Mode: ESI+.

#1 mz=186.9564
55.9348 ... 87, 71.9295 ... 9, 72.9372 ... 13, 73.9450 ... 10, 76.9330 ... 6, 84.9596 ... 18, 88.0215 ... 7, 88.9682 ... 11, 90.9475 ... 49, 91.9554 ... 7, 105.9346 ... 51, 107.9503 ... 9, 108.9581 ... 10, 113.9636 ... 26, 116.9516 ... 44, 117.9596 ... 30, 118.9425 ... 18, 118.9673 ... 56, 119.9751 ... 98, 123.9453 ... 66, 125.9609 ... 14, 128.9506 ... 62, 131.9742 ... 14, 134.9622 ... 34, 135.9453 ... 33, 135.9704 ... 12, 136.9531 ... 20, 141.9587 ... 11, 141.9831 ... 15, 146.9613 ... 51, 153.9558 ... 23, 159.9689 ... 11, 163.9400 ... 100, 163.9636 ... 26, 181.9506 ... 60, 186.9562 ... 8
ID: Reads as inorganic or metal-containing ion. Eluted at 466 s.

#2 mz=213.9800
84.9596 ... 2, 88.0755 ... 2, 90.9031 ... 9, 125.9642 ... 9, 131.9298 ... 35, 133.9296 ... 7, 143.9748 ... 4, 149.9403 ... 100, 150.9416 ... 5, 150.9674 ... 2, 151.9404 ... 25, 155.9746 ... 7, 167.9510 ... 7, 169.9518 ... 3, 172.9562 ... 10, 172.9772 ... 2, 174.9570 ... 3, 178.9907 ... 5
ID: Reads as inorganic or metal-containing ion. Eluted at 466 s.

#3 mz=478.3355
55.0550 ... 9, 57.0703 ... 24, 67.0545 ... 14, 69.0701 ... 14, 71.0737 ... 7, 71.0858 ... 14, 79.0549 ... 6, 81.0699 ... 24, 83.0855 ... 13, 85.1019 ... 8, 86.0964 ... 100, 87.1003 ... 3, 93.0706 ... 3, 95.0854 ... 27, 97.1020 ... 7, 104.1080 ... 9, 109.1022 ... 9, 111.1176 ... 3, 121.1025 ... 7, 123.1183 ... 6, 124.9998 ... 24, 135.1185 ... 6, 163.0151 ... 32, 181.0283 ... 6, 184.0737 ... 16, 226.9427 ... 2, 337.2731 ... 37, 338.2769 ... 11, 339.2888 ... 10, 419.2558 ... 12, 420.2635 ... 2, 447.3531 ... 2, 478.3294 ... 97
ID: No annotation. Eluted at 467 s.

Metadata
Acquired on: Q Exactive
Preparation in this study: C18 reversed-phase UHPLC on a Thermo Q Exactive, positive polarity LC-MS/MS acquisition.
Method: C18 RP-UHPLC, positive mode, Q Exactive
Run type: pooled QC
Dataset: ONR HumanStudy
